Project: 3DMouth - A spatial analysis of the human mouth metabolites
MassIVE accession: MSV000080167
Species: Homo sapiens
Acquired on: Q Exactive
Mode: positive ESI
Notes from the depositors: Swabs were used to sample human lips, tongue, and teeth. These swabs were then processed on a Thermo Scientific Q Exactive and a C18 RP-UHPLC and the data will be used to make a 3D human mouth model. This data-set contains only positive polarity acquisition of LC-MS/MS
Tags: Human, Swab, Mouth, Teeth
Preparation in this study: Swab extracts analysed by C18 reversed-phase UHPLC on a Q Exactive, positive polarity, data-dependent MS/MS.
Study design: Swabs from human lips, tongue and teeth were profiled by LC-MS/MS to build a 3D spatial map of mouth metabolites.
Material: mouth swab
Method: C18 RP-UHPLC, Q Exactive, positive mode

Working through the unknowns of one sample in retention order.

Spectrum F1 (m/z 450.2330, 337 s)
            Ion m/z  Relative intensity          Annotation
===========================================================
           435.2104                   2
           434.2098                  17
           433.2065                  61        C20H33O10+
           430.1668                   7
           389.1801                   9         C18H29O9+
           361.1169                   3
           345.1537                   2
           273.0639                   6
           261.1330                   3
           251.0800                   8
           236.0804                   2
           217.1068                  16         C10H17O5+
           199.0961                   2
           173.0807                  20          C8H13O4+
           163.0275                   3
           156.0735                   9
           155.0701                 100
           149.0598                   2
           129.0547                   4
           127.0754                   4
           111.0443                  13           C6H7O2+
            83.0497                   6            C5H7O+
Annotation: [M+NH4]+ of C20H32O10, probably 1,4,7,14,17,20-hexaoxacyclohexacosane-8,13,21,26-tetrone, O=C1CCCCC(=O)OCCOCCOC(=O)CCCCC(=O)OCCOCCO1. Class: Carboxylic acids and derivatives. Estimated probability 0.73.
Ranked candidates for C20H32O10 [M+NH4]+: 1,4,7,14,17,20-hexaoxacyclohexacosane-8,13,21,26-tetrone, O=C1CCCCC(=O)OCCOCCOC(=O)CCCCC(=O)OCCOCCO1 73% | not listed 27%

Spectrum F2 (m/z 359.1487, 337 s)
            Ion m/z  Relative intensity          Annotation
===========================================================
           150.0628                  12
           149.0595                 100           C9H9O2+
           105.0337                  20    C7H5O+ benzoyl
Annotation: [M+H]+ of C20H22O6, probably Triethylene glycol dibenzoate, O=C(OCCOCCOCCOC(=O)c1ccccc1)c1ccccc1. Estimated probability 0.89.
Ranked candidates for C20H22O6 [M+H]+: Triethylene glycol dibenzoate, O=C(OCCOCCOCCOC(=O)c1ccccc1)c1ccccc1 89% | not listed 11%

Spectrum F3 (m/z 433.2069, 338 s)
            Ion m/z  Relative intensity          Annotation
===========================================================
           433.2065                  29 C20H33O10+ (precursor)
           390.1839                   2
           389.1801                   8         C18H29O9+
           261.1327                   2
           218.1099                   2
           217.1068                  15         C10H17O5+
           199.0964                   2
           174.0843                   2
           173.0807                  22          C8H13O4+
           156.0735                  10
           155.0701                 100
           129.0547                   3
           127.0754                   5          C7H11O2+
           113.0598                   2
           111.0443                  16           C6H7O2+
           101.0600                   2
            83.0497                   7            C5H7O+
Annotation: Tentatively 1,4,7,14,17,20-hexaoxacyclohexacosane-8,13,21,26-tetrone, O=C1CCCCC(=O)OCCOCCOC(=O)CCCCC(=O)OCCOCCO1 (C20H32O10, [M+H]+). Class: Carboxylic acids and derivatives. Estimated probability 0.67.
Ranked candidates for C20H32O10 [M+H]+: 1,4,7,14,17,20-hexaoxacyclohexacosane-8,13,21,26-tetrone, O=C1CCCCC(=O)OCCOCCOC(=O)CCCCC(=O)OCCOCCO1 67% | not listed 33%

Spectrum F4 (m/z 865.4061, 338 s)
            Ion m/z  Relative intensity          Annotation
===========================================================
           865.4053                   4 C40H65O20+ (precursor)
           433.2066                   5        C20H33O10+
           389.1801                   4         C18H29O9+
           218.1102                   2
           217.1068                  21         C10H17O5+
           199.0964                   3
           173.0807                  22          C8H13O4+
           156.0735                   9
           155.0701                 100
           129.0547                   4
           127.0754                   5          C7H11O2+
           113.0599                   2
           111.0443                  16           C6H7O2+
           101.0601                   2
            83.0497                   7            C5H7O+
Annotation: Ion formula probably C40H65O20+. Estimated probability 0.81.

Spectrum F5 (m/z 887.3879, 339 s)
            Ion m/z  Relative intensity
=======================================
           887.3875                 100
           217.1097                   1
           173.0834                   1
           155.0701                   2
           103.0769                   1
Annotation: Composition C40H64NaO20+; not identified further. This ion alone may not settle the call.

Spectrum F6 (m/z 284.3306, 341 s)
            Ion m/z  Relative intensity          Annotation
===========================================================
           284.3309                 100 C19H42N+ (precursor)
           187.2249                   5
           186.2215                  37          C12H28N+
           184.2059                   1
           172.2057                   2          C11H26N+
           123.0808                   1
           102.1281                   3           C6H16N+
            85.0652                   1
Annotation: Ion formula probably C19H42N+. Estimated probability 0.77.

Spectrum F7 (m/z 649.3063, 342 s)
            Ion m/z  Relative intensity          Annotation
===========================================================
           649.3057                  14 C30H49O15+ (precursor)
           605.2804                   4
           433.2068                   3
           389.1803                   4
           337.1041                  41
           261.1326                   2
           218.1102                   3
           217.1068                  27         C10H17O5+
           199.0963                   3
           174.0840                   2
           173.0807                  22          C8H13O4+
           156.0735                   9
           155.0701                 100
           129.0546                   5           C6H9O3+
           127.0754                   5          C7H11O2+
           113.0599                   2
           111.0443                  16           C6H7O2+
           103.0757                   2
           101.0600                   2
            83.0496                   7            C5H7O+
Annotation: Ion formula probably C30H49O15+. Estimated probability 0.66.
Ranked candidates for C30H48O15 [M+H]+: O=C1CCCCC(=O)OCCOCCOC(=O)CCCCC(=O)OCCOCCOC(=O)CCCCC(=O)OCCOCCO1 (in silico) 22% | not listed 78%

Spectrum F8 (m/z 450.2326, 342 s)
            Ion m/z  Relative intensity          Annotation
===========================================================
           435.2115                   3
           434.2097                  18
           433.2064                  56        C20H33O10+
           430.1665                   4
           389.1799                   8         C18H29O9+
           361.1163                   2
           273.0640                   5
           271.1009                   2
           261.1330                   2
           251.0798                   6
           217.1068                  15         C10H17O5+
           199.0963                   2
           173.0807                  22          C8H13O4+
           163.0276                   3
           156.0734                   9
           155.0701                 100
           129.0546                   4
           127.0754                   4
           111.0442                  13           C6H7O2+
            83.0496                   6            C5H7O+
Annotation: [M+NH4]+ of C20H32O10, probably 1,4,7,14,17,20-hexaoxacyclohexacosane-8,13,21,26-tetrone, O=C1CCCCC(=O)OCCOCCOC(=O)CCCCC(=O)OCCOCCO1. Class: Carboxylic acids and derivatives. Estimated probability 0.73.
Ranked candidates for C20H32O10 [M+NH4]+: 1,4,7,14,17,20-hexaoxacyclohexacosane-8,13,21,26-tetrone, O=C1CCCCC(=O)OCCOCCOC(=O)CCCCC(=O)OCCOCCO1 73% | not listed 27%

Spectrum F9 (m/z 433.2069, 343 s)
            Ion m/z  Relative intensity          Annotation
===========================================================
           433.2064                  26 C20H33O10+ (precursor)
           389.1801                   8         C18H29O9+
           261.1329                   2
           218.1102                   2
           217.1068                  15         C10H17O5+
           199.0963                   2
           174.0839                   2
           173.0807                  21          C8H13O4+
           156.0735                  11
           155.0701                 100
           129.0547                   3
           127.0754                   5          C7H11O2+
           113.0599                   2
           111.0443                  18           C6H7O2+
           101.0600                   2
            83.0497                   7            C5H7O+
Annotation: Tentatively 1,4,7,14,17,20-hexaoxacyclohexacosane-8,13,21,26-tetrone, O=C1CCCCC(=O)OCCOCCOC(=O)CCCCC(=O)OCCOCCO1 (C20H32O10, [M+H]+). Class: Carboxylic acids and derivatives. Estimated probability 0.67.
Ranked candidates for C20H32O10 [M+H]+: 1,4,7,14,17,20-hexaoxacyclohexacosane-8,13,21,26-tetrone, O=C1CCCCC(=O)OCCOCCOC(=O)CCCCC(=O)OCCOCCO1 67% | not listed 33%

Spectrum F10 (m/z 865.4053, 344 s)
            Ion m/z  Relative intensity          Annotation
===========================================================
           865.4056                   6 C40H65O20+ (precursor)
           433.2067                   7        C20H33O10+
           389.1802                   5         C18H29O9+
           261.1332                   2
           218.1102                   3
           217.1069                  24         C10H17O5+
           199.0964                   3
           174.0841                   2
           173.0808                  22          C8H13O4+
           156.0735                   8
           155.0702                 100
           129.0547                   4           C6H9O3+
           127.0755                   4          C7H11O2+
           113.0600                   3
           111.0443                  15           C6H7O2+
           101.0601                   2
            83.0497                   6            C5H7O+
Annotation: Ion formula probably C40H65O20+. Estimated probability 0.81.

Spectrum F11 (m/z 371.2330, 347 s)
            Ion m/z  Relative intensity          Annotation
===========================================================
           371.2326                  16 C22H31N2O3+ (precursor)
           355.2012                   4
           316.1732                   9
           315.1699                  33       C18H23N2O3+
           300.1417                   4
           299.1386                  38       C17H19N2O3+
           297.1590                   3
           268.2629                   6
           194.1003                   6
           193.0971                  44       C10H13N2O2+
           192.0841                   4
           191.0814                   4       C10H11N2O2+
           178.0694                   5
           177.0657                  98         C9H9N2O2+
           175.0865                  19        C10H11N2O+
           149.0709                   5          C8H9N2O+
           149.0595                   2
           124.0839                   7
           123.0806                 100           C8H11O+
Annotation: Ion C22H31N2O3+, likely [M+H]+ of C22H30N2O3; structure open. Estimated probability 0.71.

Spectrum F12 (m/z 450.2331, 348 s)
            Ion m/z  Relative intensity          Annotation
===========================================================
           435.2115                   3
           434.2098                  20
           433.2064                  64        C20H33O10+
           430.1661                   3
           390.1829                   2
           389.1800                  10         C18H29O9+
           368.2580                   4
           312.1951                   5
           273.0641                   3
           261.1327                   2
           251.0800                   4
           218.1102                   2
           217.1068                  18         C10H17O5+
           199.0963                   2
           174.0841                   2
           173.0807                  22          C8H13O4+
           156.0735                   9
           155.0701                 100
           129.0547                   4           C6H9O3+
           127.0754                   4          C7H11O2+
           111.0442                  13           C6H7O2+
           103.0756                   3
            83.0497                   6            C5H7O+
Annotation: [M+NH4]+ of C20H32O10, probably 1,4,7,14,17,20-hexaoxacyclohexacosane-8,13,21,26-tetrone, O=C1CCCCC(=O)OCCOCCOC(=O)CCCCC(=O)OCCOCCO1. Class: Carboxylic acids and derivatives. Estimated probability 0.74.
Ranked candidates for C20H32O10 [M+NH4]+: 1,4,7,14,17,20-hexaoxacyclohexacosane-8,13,21,26-tetrone, O=C1CCCCC(=O)OCCOCCOC(=O)CCCCC(=O)OCCOCCO1 74% | not listed 26%

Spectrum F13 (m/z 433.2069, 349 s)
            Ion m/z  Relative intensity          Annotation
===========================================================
           433.2064                  27 C20H33O10+ (precursor)
           389.1802                   7         C18H29O9+
           352.2631                   5
           296.2003                   4
           261.1331                   2
           218.1103                   2
           217.1068                  15         C10H17O5+
           174.0839                   2
           173.0807                  21          C8H13O4+
           156.0735                  10
           155.0701                 100
           129.0547                   4
           127.0754                   5          C7H11O2+
           113.0599                   2
           111.0443                  18           C6H7O2+
           101.0600                   2
            83.0496                   8            C5H7O+
Annotation: Tentatively 1,4,7,14,17,20-hexaoxacyclohexacosane-8,13,21,26-tetrone, O=C1CCCCC(=O)OCCOCCOC(=O)CCCCC(=O)OCCOCCO1 (C20H32O10, [M+H]+). Class: Carboxylic acids and derivatives. Estimated probability 0.67.
Ranked candidates for C20H32O10 [M+H]+: 1,4,7,14,17,20-hexaoxacyclohexacosane-8,13,21,26-tetrone, O=C1CCCCC(=O)OCCOCCOC(=O)CCCCC(=O)OCCOCCO1 67% | not listed 33%

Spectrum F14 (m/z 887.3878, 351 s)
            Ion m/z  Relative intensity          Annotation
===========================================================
           887.3876                 100 C40H64NaO20+ (precursor)
           398.2163                   4
           397.2119                   8
           344.9822                   1
           219.0803                   2          C16H11O+
           217.1097                   1
           195.0531                   1
           177.1146                   1
           173.0833                   1
           155.0724                   4
           147.1034                   3
           133.0876                   2
           111.0452                   1           C6H7O2+
           104.0802                   1
           103.0757                  12          C5H11O2+
            89.0602                   4           C4H9O2+
            87.0453                   1           C4H7O2+
Annotation: Ion C40H64NaO20+, likely [M+Na]+ of C40H64O20; structure open. This ion alone may not settle the call. Estimated probability 0.85.

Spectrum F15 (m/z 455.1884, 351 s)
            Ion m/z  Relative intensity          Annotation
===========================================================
           455.1885                 100 C20H32NaO10+ (precursor)
           433.2136                   1
           424.2072                   1
           389.1882                   1
           316.6584                   1
           316.1508                   2
           261.1326                   1
           225.0467                   1
           219.0794                   1
           218.1139                   1
           217.1069                   7         C10H17O5+
           208.1017                   5
           199.0996                   1
           174.0864                   1
           173.0809                   6          C8H13O4+
           156.0739                   2
           155.0702                  18
           129.0548                   2           C6H9O3+
           127.0757                   1          C7H11O2+
           123.0806                   2           C8H11O+
           111.0443                   5           C6H7O2+
           103.0769                   2
           101.0602                   1           C5H9O2+
           100.0525                   1
            89.0610                   1
            88.0763                   1
            83.0497                   2            C5H7O+
Annotation: Tentatively Lactone G (AA-DEG), O=C1CCCCC(=O)OCCOCCO1 (C10H16O5, [2M+Na]+). This ion alone may not settle the call. Estimated probability 0.56.
